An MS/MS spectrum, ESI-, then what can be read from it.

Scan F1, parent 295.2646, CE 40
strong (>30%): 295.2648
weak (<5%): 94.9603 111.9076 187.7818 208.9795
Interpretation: Ion formula probably C19H35O2-. tR 647 s.

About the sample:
Source: Homo sapiens
MS platform: Thermo Q Exactive HF-X Orbitrap
Sample: material: monocytes (cultured cells); treatment: beta-glucan plus physiologic carbon sources; method: reversed phase C18, negative mode; sample source: Cultured cells; chromatography: Reversed phase; ACQUITY UPLC BEH C18 (100 x 2.1mm,1.7um)
Data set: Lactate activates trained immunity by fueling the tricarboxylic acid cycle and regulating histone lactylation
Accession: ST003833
